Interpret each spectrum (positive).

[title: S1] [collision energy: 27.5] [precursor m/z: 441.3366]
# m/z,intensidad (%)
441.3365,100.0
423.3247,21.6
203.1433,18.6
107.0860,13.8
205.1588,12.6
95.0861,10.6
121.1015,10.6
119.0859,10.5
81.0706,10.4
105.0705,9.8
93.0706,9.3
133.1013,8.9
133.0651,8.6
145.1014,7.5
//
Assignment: Composition C29H45O3+; not identified further. Estimated probability 1.00.
Fragment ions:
  m/z 441.3365 C29H45O3+ (precursor)
  m/z 205.1588 C14H21O+
  m/z 203.1433 C14H19O+
  m/z 145.1014 C11H13+
  m/z 133.1013 C10H13+
  m/z 133.0651 C9H9O+
  m/z 121.1015 C9H13+
  m/z 119.0859 C9H11+
  m/z 107.0860 C8H11+
  m/z 105.0705 C8H9+
  m/z 95.0861 C7H11+
  m/z 93.0706 C7H9+
  m/z 81.0706 C6H9+

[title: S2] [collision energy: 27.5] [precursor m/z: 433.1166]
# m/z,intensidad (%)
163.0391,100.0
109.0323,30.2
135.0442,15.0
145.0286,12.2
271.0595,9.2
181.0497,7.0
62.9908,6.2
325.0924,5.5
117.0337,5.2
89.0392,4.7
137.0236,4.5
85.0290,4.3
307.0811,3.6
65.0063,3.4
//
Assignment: Formula candidates: C18H25O10S+ (score 0.89, explains 87%). If right, neutral C18H24O10S, [M+H]+. If C18H25O10S+: fragment formulas: 325.0924 C15H17O8+, 181.0497 C9H9O4+, 163.0391 C9H7O3+, 145.0286 C9H5O2+, 137.0236 C7H5O3+, 135.0442 C8H7O2+, 117.0337 C8H5O+, 109.0323 C3H9O2S+, 89.0392 C7H5+, 85.0290 C4H5O2+, 62.9908 CH3OS+. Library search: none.

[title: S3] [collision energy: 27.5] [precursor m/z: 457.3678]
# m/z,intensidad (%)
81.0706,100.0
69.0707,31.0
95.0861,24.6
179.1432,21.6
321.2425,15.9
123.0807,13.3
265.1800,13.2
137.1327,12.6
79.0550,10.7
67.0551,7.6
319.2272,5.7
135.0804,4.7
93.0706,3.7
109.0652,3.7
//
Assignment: C30H49O3+; most likely C30H48O3 as [M+H]+. No structure assigned. Estimated probability 0.72.
Fragment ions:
  m/z 321.2425 C20H33O3+ (loss of C10H16)
  m/z 319.2272 C20H31O3+ (loss of C10H18)
  m/z 265.1800 C16H25O3+ (loss of C14H24)
  m/z 179.1432 C12H19O+
  m/z 137.1327 C10H17+
  m/z 135.0804 C9H11O+
  m/z 123.0807 C8H11O+
  m/z 95.0861 C7H11+
  m/z 81.0706 C6H9+
  m/z 79.0550 C6H7+
  m/z 69.0707 C5H9+
  m/z 67.0551 C5H7+

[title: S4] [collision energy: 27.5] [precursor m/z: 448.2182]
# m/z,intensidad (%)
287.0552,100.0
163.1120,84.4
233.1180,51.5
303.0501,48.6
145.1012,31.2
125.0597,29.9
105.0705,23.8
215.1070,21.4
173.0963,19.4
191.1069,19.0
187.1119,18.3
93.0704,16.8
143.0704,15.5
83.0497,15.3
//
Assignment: C20H34NO10+; most likely C20H30O10 as [M+NH4]+. No structure assigned. Estimated probability 0.80.
Possible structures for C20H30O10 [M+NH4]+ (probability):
  CC(C=CC(=O)O)=CC=CCC(OC1OC(CO)C(O)C(O)C1O)C(C)CC(=O)O 44%
  not listed 56%
Fragment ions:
  m/z 233.1180 C14H17O3+
  m/z 215.1070 C14H15O2+
  m/z 191.1069 C12H15O2+
  m/z 187.1119 C13H15O+
  m/z 173.0963 C12H13O+
  m/z 163.1120 C11H15O+
  m/z 145.1012 C11H13+
  m/z 143.0704 C7H11O3+
  m/z 125.0597 C7H9O2+
  m/z 105.0705 C8H9+
  m/z 93.0704 C7H9+
  m/z 83.0497 C5H7O+

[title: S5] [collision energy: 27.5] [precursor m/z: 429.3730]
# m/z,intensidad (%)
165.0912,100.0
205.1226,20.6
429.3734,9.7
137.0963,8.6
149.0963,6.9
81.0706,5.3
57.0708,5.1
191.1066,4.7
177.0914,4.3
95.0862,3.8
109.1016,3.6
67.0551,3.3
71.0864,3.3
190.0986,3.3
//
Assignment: C29H49O2+; most likely C29H48O2 as [M+H]+. No structure assigned. Estimated probability 0.71.
Possible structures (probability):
  Cc1c(C)c2c(c(C)c1O)CCC(C)(C=CCC(C)CCCC(C)CCCC(C)C)O2 as [M+H]+ 15%
  Cc1c(C)c2c(c(C)c1O)CCC(C)(CCCC(C)CCCC(C)CCCC(C)(C)O)O2 as [M+H-H2O]+ 6%
  Cc1c(C)c2c(c(C)c1O)CCC(C)(CCCC(C)CC(O)CC(C)CCCC(C)C)O2 as [M+H-H2O]+ 3%
  not listed 76%
Fragment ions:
  m/z 429.3734 C29H49O2+ (precursor)
  m/z 205.1226 C13H17O2+
  m/z 191.1066 C12H15O2+
  m/z 177.0914 C11H13O2+
  m/z 165.0912 C10H13O2+
  m/z 149.0963 C10H13O+
  m/z 137.0963 C9H13O+
  m/z 81.0706 C6H9+
  m/z 57.0708 C4H9+

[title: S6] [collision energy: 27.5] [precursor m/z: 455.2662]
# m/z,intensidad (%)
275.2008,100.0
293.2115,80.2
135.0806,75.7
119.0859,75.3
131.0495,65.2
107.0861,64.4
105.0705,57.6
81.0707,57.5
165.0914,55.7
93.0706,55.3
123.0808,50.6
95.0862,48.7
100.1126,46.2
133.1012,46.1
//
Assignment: C24H39O8+; most likely C24H38O8 as [M+H]+. No structure assigned. Estimated probability 0.73.
Fragment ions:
  m/z 293.2115 C18H29O3+ (loss of C6H10O5)
  m/z 275.2008 C18H27O2+ (loss of C6H12O6)
  m/z 165.0914 C10H13O2+
  m/z 135.0806 C9H11O+
  m/z 133.1012 C10H13+
  m/z 131.0495 C9H7O+
  m/z 123.0808 C8H11O+
  m/z 119.0859 C9H11+
  m/z 107.0861 C8H11+
  m/z 105.0705 C8H9+
  m/z 95.0862 C7H11+
  m/z 93.0706 C7H9+
  m/z 81.0707 C6H9+

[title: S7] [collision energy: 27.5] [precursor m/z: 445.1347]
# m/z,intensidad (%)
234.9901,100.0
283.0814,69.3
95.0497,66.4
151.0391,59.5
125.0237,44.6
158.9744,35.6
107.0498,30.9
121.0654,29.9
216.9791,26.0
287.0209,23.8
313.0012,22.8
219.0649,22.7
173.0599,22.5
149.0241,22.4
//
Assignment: C19H25O12+; most likely C19H24O12 as [M+H]+. No structure assigned. Estimated probability 0.91.
Fragment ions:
  m/z 283.0814 C13H15O7+ (loss of C6H10O5)
  m/z 219.0649 C12H11O4+
  m/z 173.0599 C11H9O2+
  m/z 151.0391 C8H7O3+
  m/z 149.0241 C8H5O3+
  m/z 125.0237 C6H5O3+
  m/z 121.0654 C8H9O+
  m/z 107.0498 C7H7O+
  m/z 95.0497 C6H7O+

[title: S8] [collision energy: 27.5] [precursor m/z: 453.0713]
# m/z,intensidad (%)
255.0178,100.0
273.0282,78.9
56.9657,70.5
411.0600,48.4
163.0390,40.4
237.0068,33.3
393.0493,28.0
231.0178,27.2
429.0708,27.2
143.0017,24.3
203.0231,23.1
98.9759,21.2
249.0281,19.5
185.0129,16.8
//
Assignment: Likely calcium adduct ion: CaC18H21O11+. Estimated probability 0.82.

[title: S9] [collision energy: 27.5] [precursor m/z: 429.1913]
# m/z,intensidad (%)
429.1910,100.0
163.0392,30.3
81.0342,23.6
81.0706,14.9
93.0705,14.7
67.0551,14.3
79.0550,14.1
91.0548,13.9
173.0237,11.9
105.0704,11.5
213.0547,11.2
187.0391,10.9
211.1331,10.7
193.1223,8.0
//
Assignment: Formula candidates: C24H29O7+ (score 0.82, explains 85%). If C24H29O7+: fragments: 213.0547 C13H9O3+, 211.1331 C12H19O3+, 193.1223 C12H17O2+, 187.0391 C11H7O3+, 163.0392 C9H7O3+, 105.0704 C8H9+, 93.0705 C7H9+, 91.0548 C7H7+, 81.0706 C6H9+, 81.0342 C5H5O+, 79.0550 C6H7+, 67.0551 C5H7+. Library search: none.

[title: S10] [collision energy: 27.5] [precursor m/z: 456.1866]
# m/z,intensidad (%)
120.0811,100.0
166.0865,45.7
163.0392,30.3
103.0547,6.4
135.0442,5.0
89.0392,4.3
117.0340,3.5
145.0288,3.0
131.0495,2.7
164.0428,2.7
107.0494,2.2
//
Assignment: Ion formula probably C21H30NO10+. Estimated probability 0.82.
Fragment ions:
  m/z 166.0865 C9H12NO2+
  m/z 163.0392 C9H7O3+
  m/z 135.0442 C8H7O2+
  m/z 120.0811 C8H10N+
  m/z 103.0547 C8H7+
  m/z 89.0392 C7H5+

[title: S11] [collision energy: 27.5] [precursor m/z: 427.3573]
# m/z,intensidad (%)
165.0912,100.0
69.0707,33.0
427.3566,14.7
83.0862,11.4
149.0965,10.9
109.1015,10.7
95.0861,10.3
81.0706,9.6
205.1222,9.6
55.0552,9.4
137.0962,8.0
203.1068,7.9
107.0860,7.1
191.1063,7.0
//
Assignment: C29H47O2+; most likely C29H46O2 as [M+H]+. No structure assigned. Estimated probability 0.84.
Possible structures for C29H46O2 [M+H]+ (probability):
  CC(C)=CCCC(C)=CCCC(C)CCCC1(C)CCc2c(C)c(O)c(C)c(C)c2O1 49%
  not listed 51%
Fragment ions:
  m/z 427.3566 C29H47O2+ (precursor)
  m/z 205.1222 C13H17O2+
  m/z 203.1068 C13H15O2+
  m/z 191.1063 C12H15O2+
  m/z 165.0912 C10H13O2+
  m/z 149.0965 C10H13O+
  m/z 137.0962 C9H13O+
  m/z 109.1015 C8H13+
  m/z 107.0860 C8H11+
  m/z 95.0861 C7H11+
  m/z 83.0862 C6H11+
  m/z 81.0706 C6H9+
  m/z 69.0707 C5H9+
  m/z 55.0552 C4H7+

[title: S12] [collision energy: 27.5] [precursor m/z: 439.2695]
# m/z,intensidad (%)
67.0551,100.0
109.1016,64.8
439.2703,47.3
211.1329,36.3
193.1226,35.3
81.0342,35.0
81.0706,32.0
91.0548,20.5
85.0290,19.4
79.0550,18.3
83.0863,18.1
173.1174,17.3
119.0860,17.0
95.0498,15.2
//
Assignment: C24H39O7+; most likely C24H38O7 as [M+H]+. No structure assigned. Estimated probability 0.75.
Fragment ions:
  m/z 439.2703 C24H39O7+ (precursor)
  m/z 211.1329 C12H19O3+
  m/z 193.1226 C12H17O2+
  m/z 173.1174 C9H17O3+
  m/z 119.0860 C9H11+
  m/z 109.1016 C8H13+
  m/z 95.0498 C6H7O+
  m/z 91.0548 C7H7+
  m/z 85.0290 C4H5O2+
  m/z 83.0863 C6H11+
  m/z 81.0706 C6H9+
  m/z 81.0342 C5H5O+
  m/z 79.0550 C6H7+
  m/z 67.0551 C5H7+

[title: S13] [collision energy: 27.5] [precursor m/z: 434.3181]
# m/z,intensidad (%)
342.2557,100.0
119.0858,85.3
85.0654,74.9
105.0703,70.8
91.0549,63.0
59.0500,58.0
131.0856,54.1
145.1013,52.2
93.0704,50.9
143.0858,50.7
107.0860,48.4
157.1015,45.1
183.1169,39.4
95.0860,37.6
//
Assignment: Small ions: 157.1015 C12H13+, 145.1013 C11H13+, 143.0858 C11H11+, 131.0856 C10H11+, 119.0858 C9H11+, 107.0860 C8H11+, 105.0703 C8H9+, 95.0860 C7H11+, 93.0704 C7H9+, 91.0549 C7H7+, 85.0654 C5H9O+. Possible markers: 91.0549 (benzyl or tropylium). Formula candidates: C26H45NO2P+ (score 0.11, explains 95%). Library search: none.

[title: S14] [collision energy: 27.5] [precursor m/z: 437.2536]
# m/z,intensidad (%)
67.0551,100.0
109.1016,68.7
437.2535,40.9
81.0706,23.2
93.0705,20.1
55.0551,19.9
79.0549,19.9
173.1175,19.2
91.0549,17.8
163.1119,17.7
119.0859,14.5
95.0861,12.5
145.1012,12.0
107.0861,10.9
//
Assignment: Ion formula probably C24H37O7+. Estimated probability 0.59.
Fragment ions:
  m/z 437.2535 C24H37O7+ (precursor)
  m/z 173.1175 C9H17O3+
  m/z 163.1119 C11H15O+
  m/z 145.1012 C11H13+
  m/z 119.0859 C9H11+
  m/z 109.1016 C8H13+
  m/z 107.0861 C8H11+
  m/z 95.0861 C7H11+
  m/z 93.0705 C7H9+
  m/z 91.0549 C7H7+
  m/z 81.0706 C6H9+
  m/z 79.0549 C6H7+
  m/z 67.0551 C5H7+
  m/z 55.0551 C4H7+

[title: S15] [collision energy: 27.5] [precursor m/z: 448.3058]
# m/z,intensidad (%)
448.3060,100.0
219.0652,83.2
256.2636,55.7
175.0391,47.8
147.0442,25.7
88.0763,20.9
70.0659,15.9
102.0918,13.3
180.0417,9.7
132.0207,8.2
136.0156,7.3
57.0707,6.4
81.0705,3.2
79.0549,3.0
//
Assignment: Ion formula probably C26H42NO5+. Estimated probability 0.51.
Fragment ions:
  m/z 448.3060 C26H42NO5+ (precursor)
  m/z 256.2636 C16H34NO+ (loss of C10H8O4)
  m/z 219.0652 C12H11O4+
  m/z 180.0417 C9H8O4+•
  m/z 175.0391 C10H7O3+
  m/z 147.0442 C9H7O2+
  m/z 102.0918 C5H12NO+
  m/z 88.0763 C4H10NO+
  m/z 70.0659 C4H8N+
  m/z 57.0707 C4H9+

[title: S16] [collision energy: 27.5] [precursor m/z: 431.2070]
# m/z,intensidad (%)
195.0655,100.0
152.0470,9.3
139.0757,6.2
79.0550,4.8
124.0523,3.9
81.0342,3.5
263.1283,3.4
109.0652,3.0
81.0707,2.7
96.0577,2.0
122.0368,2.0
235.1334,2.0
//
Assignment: Ion formula probably C24H31O7+. Estimated probability 0.75.
Fragment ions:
  m/z 195.0655 C10H11O4+
  m/z 139.0757 C8H11O2+
  m/z 79.0550 C6H7+

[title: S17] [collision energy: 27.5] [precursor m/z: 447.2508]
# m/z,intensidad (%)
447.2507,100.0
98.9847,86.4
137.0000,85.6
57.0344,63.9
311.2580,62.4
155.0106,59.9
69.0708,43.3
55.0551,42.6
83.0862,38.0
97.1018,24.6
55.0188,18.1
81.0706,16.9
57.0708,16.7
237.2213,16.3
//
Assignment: Small ions: 97.1018 C7H13+, 83.0862 C6H11+, 81.0706 C6H9+. Formula: undetermined. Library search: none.

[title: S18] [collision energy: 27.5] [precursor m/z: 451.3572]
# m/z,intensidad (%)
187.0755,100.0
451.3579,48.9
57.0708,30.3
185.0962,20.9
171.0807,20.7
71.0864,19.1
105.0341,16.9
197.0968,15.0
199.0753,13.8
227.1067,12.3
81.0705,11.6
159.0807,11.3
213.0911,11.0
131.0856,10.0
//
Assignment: [M+H]+ of C31H46O2; a weak lead is Phylloquinone, CC(=CCC1=C(C)C(=O)c2ccccc2C1=O)CCCC(C)CCCC(C)CCCC(C)C or something close to it. Estimated probability 0.56.
Possible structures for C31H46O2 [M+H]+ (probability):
  Phylloquinone, CC(=CCC1=C(C)C(=O)c2ccccc2C1=O)CCCC(C)CCCC(C)CCCC(C)C 56%
  CC(=CCC1=C(C)C(=O)c2ccccc2C1=O)CCCC(C)CCC(C)CCCCC(C)C 13%
  Cc1c2c(c3ccccc3c1O)OC(C)(CCCC(C)CCCC(C)CCCC(C)C)C=C2 6%
  not listed 25%
Fragment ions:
  m/z 451.3579 C31H47O2+ (precursor)
  m/z 227.1067 C15H15O2+
  m/z 213.0911 C14H13O2+
  m/z 199.0753 C13H11O2+
  m/z 197.0968 C14H13O+
  m/z 187.0755 C12H11O2+
  m/z 185.0962 C13H13O+
  m/z 171.0807 C12H11O+
  m/z 159.0807 C11H11O+
  m/z 131.0856 C10H11+
  m/z 105.0341 C7H5O+
  m/z 81.0705 C6H9+
  m/z 71.0864 C5H11+
  m/z 57.0708 C4H9+

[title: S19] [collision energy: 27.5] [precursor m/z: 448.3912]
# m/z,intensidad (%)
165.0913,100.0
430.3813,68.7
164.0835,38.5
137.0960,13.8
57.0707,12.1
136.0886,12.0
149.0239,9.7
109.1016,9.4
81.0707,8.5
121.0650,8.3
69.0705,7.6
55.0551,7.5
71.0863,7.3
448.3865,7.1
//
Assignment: Mass differences fit H2O to 430.3813. Small ions: 137.0960 C9H13O+, 121.0650 C8H9O+, 109.1016 C8H13+, 69.0705 C5H9+. Formula candidates: C25H55NO3P+ (score 0.20, explains 68%); C27H50N3O2+ (score 0.13, explains 63%). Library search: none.

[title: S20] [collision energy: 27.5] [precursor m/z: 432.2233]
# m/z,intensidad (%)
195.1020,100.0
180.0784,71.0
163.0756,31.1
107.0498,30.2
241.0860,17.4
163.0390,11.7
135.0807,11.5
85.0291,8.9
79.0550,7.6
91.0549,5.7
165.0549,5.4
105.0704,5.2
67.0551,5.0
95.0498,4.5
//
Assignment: Ion formula probably C21H30N5O5+. The call may need more than this one scan. Estimated probability 0.78.
Possible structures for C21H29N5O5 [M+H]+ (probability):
  CC(C)CC(NC(=O)C(N)CC(N)=O)C(=O)NC(Cc1c[nH]c2ccccc12)C(=O)O 5%
  CCC(C)C(NC(=O)C(N)CC(N)=O)C(=O)NC(Cc1c[nH]c2ccccc12)C(=O)O 4%
  CC(C)CC(N)C(=O)NC(CC(N)=O)C(=O)NC(Cc1c[nH]c2ccccc12)C(=O)O 3%
  not listed 88%
Fragment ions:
  m/z 241.0860 C15H13O3+ (loss of C6H17N5O2)
  m/z 195.1020 C11H15O3+
  m/z 180.0784 C10H12O3+•
  m/z 165.0549 C9H9O3+
  m/z 163.0756 C10H11O2+
  m/z 163.0390 C9H7O3+
  m/z 135.0807 C9H11O+
  m/z 107.0498 C7H7O+
  m/z 105.0704 C8H9+
  m/z 95.0498 C6H7O+
  m/z 91.0549 C7H7+
  m/z 85.0291 C4H5O2+
  m/z 79.0550 C6H7+
  m/z 67.0551 C5H7+

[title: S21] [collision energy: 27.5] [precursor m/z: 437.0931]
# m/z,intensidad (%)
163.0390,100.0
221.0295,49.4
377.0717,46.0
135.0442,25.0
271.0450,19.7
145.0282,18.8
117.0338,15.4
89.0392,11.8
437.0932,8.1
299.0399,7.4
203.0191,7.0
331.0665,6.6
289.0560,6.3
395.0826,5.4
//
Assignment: Mass differences fit C2H4O2 to 377.0717. Formula candidates: C16H21O14+ (score 0.89, explains 100%). If C16H21O14+: main product ions: 395.0826 C14H19O13+, 377.0717 C14H17O12+, 331.0665 C13H15O10+, 299.0399 C12H11O9+, 289.0560 C11H13O9+, 271.0450 C11H11O8+, 221.0295 C7H9O8+, 203.0191 C7H7O7+, 163.0390 C9H7O3+, 145.0282 C9H5O2+, 135.0442 C8H7O2+, 117.0338 C8H5O+, 89.0392 C7H5+. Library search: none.

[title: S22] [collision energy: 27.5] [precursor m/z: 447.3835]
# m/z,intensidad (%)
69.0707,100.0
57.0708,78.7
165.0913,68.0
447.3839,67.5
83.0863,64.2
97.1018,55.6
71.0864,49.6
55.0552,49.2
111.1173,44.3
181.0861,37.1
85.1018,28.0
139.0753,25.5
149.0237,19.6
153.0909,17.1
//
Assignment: C29H51O3+; most likely C29H50O3 as [M+H]+. No structure assigned. Estimated probability 0.72.
Possible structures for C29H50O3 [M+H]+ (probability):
  Tocopherylquinone, CC1=C(C)C(=O)C(CCC(C)(O)CCCC(C)CCCC(C)CCCC(C)C)=C(C)C1=O 30%
  Cc1c(O)c(C)c2c(c1CO)OC(C)(CCCC(C)CCCC(C)CCCC(C)C)CC2 16%
  CC1=C(C)C2(O)OC(C)(CCCC(C)CCCC(C)CCCC(C)C)CCC2=C(C)C1=O 10%
  CC1=C(C)C2=C(CCC(C)(CCCC(C)CCCC(C)CCCC(C)C)O2)C(C)(O)C1=O 7%
  Cc1c(C)c2c(c(C)c1OO)CCC(C)(CCCC(C)CCCC(C)CCCC(C)C)O2 6%
  not listed 31%
Fragment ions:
  m/z 447.3839 C29H51O3+ (precursor)
  m/z 181.0861 C10H13O3+
  m/z 165.0913 C10H13O2+
  m/z 153.0909 C9H13O2+
  m/z 139.0753 C8H11O2+
  m/z 111.1173 C8H15+
  m/z 97.1018 C7H13+
  m/z 85.1018 C6H13+
  m/z 83.0863 C6H11+
  m/z 71.0864 C5H11+
  m/z 69.0707 C5H9+
  m/z 57.0708 C4H9+
  m/z 55.0552 C4H7+

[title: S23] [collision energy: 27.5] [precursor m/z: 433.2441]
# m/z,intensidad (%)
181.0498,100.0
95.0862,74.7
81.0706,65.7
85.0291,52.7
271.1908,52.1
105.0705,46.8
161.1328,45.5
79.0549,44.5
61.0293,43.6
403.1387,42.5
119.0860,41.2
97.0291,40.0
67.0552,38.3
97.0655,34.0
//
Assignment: Ion formula probably C21H37O9+. Estimated probability 0.63.
Fragment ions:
  m/z 271.1908 C15H27O4+ (loss of C6H10O5)
  m/z 181.0498 C9H9O4+
  m/z 161.1328 C12H17+
  m/z 119.0860 C9H11+
  m/z 105.0705 C8H9+
  m/z 97.0655 C6H9O+
  m/z 97.0291 C5H5O2+
  m/z 95.0862 C7H11+
  m/z 85.0291 C4H5O2+
  m/z 81.0706 C6H9+
  m/z 79.0549 C6H7+
  m/z 67.0552 C5H7+
  m/z 61.0293 C2H5O2+

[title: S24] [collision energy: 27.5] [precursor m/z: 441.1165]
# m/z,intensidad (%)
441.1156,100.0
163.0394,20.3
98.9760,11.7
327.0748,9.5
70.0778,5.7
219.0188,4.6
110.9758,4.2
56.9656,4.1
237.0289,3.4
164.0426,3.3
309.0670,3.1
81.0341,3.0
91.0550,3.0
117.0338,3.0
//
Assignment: Small ions: 81.0341 C5H5O+. Formula: undetermined. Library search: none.

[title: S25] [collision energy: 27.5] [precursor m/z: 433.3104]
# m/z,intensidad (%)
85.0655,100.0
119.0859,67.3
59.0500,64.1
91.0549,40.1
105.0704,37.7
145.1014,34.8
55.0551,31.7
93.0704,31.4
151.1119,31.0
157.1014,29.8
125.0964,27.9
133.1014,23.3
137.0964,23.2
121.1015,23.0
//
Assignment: Ion formula probably C30H41O2+. Estimated probability 0.81.
Possible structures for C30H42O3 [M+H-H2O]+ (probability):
  CC(C=CC=C(C)C=CC1=C(C)CC(O)CC1(C)C)=CC=CC=C(C)C=CC(=O)C(C)(C)O 6%
  CC(C=CC=C(C)C=CC12OC1(C)CC(O)CC2(C)C)=CC=CC=C(C)C=CC=C(C)CO (in silico) 5%
  not listed 89%
Fragment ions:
  m/z 157.1014 C12H13+
  m/z 151.1119 C10H15O+
  m/z 145.1014 C11H13+
  m/z 137.0964 C9H13O+
  m/z 133.1014 C10H13+
  m/z 125.0964 C8H13O+
  m/z 121.1015 C9H13+
  m/z 119.0859 C9H11+
  m/z 105.0704 C8H9+
  m/z 93.0704 C7H9+
  m/z 91.0549 C7H7+
  m/z 85.0655 C5H9O+
  m/z 59.0500 C3H7O+
  m/z 55.0551 C4H7+

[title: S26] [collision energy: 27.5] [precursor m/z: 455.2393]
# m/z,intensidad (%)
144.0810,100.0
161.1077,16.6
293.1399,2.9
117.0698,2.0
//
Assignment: Small ions: 161.1077 C10H13N2+, 144.0810 C10H10N+. Formula candidates: C22H35N2O8+ (score 0.39, explains 85%). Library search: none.

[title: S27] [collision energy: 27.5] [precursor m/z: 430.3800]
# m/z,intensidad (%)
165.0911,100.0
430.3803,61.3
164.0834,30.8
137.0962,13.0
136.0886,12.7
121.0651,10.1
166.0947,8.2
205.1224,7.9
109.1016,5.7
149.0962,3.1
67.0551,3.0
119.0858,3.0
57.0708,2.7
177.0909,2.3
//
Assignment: Small ions: 137.0962 C9H13O+, 121.0651 C8H9O+, 109.1016 C8H13+. Formula: undetermined. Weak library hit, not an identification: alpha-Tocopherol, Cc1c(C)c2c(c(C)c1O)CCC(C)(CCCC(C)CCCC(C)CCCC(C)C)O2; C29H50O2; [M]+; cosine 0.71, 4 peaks.

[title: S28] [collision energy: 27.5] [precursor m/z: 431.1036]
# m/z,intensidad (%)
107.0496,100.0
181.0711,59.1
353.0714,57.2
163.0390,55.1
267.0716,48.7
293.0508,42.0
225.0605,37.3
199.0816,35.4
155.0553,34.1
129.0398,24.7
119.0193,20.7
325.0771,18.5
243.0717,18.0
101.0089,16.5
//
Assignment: Small ions: 107.0496 C7H7O+. Formula: undetermined. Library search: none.

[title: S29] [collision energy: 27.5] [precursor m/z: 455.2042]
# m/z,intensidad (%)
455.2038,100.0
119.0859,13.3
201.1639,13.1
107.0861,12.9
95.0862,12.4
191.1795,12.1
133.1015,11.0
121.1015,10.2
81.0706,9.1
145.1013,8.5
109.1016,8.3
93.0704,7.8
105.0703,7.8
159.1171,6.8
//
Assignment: C24H32NaO7+; most likely C24H32O7 as [M+Na]+. No structure assigned. Estimated probability 0.81.
Fragment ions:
  m/z 455.2038 C24H32NaO7+ (precursor)
  m/z 201.1639 C15H21+
  m/z 191.1795 C14H23+
  m/z 159.1171 C12H15+
  m/z 145.1013 C11H13+
  m/z 133.1015 C10H13+
  m/z 121.1015 C9H13+
  m/z 119.0859 C9H11+
  m/z 109.1016 C8H13+
  m/z 107.0861 C8H11+
  m/z 105.0703 C8H9+
  m/z 95.0862 C7H11+
  m/z 93.0704 C7H9+
  m/z 81.0706 C6H9+

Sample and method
Source given for the study: Nyssa sinensis
MS platform: Q Exactive
Data set: Reference metabolome of Nyssa sinensis, several tissues, redundant spectra removed
